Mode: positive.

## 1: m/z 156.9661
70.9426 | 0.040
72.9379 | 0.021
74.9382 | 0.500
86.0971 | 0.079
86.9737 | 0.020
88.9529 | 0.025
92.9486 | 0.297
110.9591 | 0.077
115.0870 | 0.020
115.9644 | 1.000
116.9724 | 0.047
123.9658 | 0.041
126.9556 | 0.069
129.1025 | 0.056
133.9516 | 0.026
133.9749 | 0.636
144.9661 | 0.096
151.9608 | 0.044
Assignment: Reads as inorganic or metal-containing ion. (p = 0.80). RT 16.0 min.

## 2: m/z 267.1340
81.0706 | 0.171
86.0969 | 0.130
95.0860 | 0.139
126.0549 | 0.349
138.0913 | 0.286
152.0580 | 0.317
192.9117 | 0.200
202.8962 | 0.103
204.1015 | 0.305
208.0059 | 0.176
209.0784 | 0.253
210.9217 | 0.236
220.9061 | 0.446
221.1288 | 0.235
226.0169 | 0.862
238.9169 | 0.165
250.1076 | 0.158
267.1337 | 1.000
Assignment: Tentative composition C13H19N2O4+. This spectrum alone may not be enough to confirm it. RT 15.6 min.

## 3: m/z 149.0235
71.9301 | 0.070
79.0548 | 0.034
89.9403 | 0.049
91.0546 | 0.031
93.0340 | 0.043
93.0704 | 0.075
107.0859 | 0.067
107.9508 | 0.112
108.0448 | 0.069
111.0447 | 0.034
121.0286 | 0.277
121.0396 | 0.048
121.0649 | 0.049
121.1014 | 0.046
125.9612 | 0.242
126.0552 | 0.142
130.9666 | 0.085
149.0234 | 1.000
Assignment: Reads as inorganic or metal-containing ion. (p = 0.80). RT 15.7 min.

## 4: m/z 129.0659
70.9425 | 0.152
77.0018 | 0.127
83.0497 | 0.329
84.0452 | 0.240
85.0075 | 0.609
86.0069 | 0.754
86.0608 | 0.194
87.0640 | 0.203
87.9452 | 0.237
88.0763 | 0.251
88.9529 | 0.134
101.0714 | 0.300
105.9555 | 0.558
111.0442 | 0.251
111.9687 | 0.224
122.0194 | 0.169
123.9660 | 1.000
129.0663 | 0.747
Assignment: Tentative composition C5H9N2O2+. This spectrum alone may not be enough to confirm it. Much of the strong signal is not assigned to this ion. RT 15.8 min.

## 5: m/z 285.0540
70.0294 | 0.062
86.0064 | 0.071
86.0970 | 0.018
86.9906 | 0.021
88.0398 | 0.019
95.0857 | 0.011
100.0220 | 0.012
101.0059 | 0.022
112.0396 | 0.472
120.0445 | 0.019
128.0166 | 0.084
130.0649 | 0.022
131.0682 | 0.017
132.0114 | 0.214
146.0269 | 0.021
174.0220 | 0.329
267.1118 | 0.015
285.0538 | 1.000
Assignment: Ranked ion formulas (unconfirmed): C11H13N2O5S+ 0.76. If right, neutral C11H12N2O5S, [M+H]+. If C11H13N2O5S+: peaks explained: 174.0220 C6H8NO3S+, 146.0269 C5H8NO2S+, 132.0114 C4H6NO2S+, 130.0649 C9H8N+, 128.0166 C5H6NOS+, 112.0396 C5H6NO2+, 101.0059 C4H5OS+, 88.0398 C3H6NO2+, 86.9906 C3H3OS+, 86.0064 C3H4NS+, 70.0294 C3H4NO+. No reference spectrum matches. RT 15.6 min.

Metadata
Acquired on: Q Exactive
Medium: YMS
Run type: medium control
Extract: methanol
Title: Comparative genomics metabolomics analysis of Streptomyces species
